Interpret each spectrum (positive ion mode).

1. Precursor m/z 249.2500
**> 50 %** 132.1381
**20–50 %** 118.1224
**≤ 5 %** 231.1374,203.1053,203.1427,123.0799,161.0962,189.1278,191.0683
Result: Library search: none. No formula scored well. Retention time: 2023 s.

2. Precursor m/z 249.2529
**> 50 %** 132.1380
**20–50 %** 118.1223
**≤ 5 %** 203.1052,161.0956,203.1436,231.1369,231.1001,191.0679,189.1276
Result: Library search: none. No formula scored well. By mass alone: 132.1380 C7H18NO+, 118.1223 C6H16NO+. Retention time: 2004 s.

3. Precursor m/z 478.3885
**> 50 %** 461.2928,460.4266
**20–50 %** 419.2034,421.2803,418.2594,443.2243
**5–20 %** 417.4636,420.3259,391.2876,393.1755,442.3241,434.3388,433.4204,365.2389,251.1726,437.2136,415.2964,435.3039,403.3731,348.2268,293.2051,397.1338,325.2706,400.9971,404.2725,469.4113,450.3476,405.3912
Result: Tentative composition C29H52NO4+. This scan alone may not settle the call. Retention time: 2015 s.

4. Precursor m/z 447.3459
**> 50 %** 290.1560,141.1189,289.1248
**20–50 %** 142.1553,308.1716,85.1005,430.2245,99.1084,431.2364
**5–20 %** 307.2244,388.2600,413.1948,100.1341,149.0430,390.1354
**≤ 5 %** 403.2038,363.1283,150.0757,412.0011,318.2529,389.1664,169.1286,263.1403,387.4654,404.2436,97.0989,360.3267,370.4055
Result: Tentative composition C28H47O4+. Much of the strong signal is not assigned to this ion. Retention time: 2028 s.

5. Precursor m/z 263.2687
**> 50 %** 132.1382 [C7H18NO+]
**5–20 %** 104.9921
Result: Tentative composition C14H35N2O2+. Estimated probability 0.74. Retention time: 2021 s.

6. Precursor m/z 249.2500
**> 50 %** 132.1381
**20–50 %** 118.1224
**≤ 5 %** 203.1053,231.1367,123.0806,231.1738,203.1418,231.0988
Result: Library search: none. No formula scored well. Retention time: 2033 s.

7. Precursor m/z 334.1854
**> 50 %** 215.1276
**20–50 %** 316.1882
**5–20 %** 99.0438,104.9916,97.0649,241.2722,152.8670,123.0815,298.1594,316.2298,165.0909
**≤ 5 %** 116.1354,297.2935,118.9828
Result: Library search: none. Ranked ion formulas (unconfirmed): C15H28NO7+, score 0.28. By mass alone: 99.0438 C5H7O2+, 97.0649 C6H9O+. Retention time: 2034 s.

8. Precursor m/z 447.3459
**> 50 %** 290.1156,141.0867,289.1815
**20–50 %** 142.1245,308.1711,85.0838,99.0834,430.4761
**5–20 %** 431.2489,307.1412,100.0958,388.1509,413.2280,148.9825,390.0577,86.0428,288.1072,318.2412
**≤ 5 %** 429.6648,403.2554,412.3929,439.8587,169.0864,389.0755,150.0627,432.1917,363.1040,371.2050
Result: Tentative composition C28H47O4+. This scan alone may not settle the call. Much of the strong signal is not assigned to this ion. Retention time: 2038 s.

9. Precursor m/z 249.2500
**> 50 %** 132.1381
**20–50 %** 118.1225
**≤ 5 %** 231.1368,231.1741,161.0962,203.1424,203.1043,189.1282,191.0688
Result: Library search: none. No formula scored well. Retention time: 2013 s.

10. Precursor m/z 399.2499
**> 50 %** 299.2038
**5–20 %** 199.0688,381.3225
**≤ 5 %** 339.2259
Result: Ion formula C18H40O7P+; adduct and structure open. This scan alone may not settle the call. Retention time: 2020 s.

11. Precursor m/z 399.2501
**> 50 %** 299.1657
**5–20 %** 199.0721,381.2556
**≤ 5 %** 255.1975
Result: Ion formula C18H40O7P+; adduct and structure open. This scan alone may not settle the call. Much of the strong signal is not assigned to this ion. Retention time: 2010 s.

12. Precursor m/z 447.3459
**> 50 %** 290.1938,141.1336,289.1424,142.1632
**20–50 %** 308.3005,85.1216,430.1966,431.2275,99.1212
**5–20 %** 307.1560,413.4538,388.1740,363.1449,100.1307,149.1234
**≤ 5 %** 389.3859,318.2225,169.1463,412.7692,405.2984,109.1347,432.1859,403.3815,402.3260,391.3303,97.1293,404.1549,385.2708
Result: Tentative composition C28H47O4+. This scan alone may not settle the call. Much of the strong signal is not assigned to this ion. Retention time: 2018 s.

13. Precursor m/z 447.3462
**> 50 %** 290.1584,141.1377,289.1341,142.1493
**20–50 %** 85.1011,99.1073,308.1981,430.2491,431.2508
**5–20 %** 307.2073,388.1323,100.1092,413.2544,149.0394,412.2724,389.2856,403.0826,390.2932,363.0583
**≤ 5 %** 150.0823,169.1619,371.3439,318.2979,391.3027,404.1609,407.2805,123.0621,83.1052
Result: Tentative composition C28H47O4+. This scan alone may not settle the call. Much of the strong signal is not assigned to this ion. Retention time: 1998 s.

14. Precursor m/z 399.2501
**> 50 %** 299.1776 [C16H28O3P+]
**5–20 %** 199.0867,381.3661
Result: [M+H]+ of C18H39O7P, probably Tri(butoxyethyl)phosphate, CCCCOCCOP(=O)(OCCOCCCC)OCCOCCCC. This scan alone may not settle the call. Estimated probability 0.85. Retention time: 2030 s.
Structure candidates for C18H39O7P [M+H]+, most likely first: Tri(butoxyethyl)phosphate, CCCCOCCOP(=O)(OCCOCCCC)OCCOCCCC, p=0.85; not listed, p=0.15

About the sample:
Instrument: LTQ Velos ETD
Preparation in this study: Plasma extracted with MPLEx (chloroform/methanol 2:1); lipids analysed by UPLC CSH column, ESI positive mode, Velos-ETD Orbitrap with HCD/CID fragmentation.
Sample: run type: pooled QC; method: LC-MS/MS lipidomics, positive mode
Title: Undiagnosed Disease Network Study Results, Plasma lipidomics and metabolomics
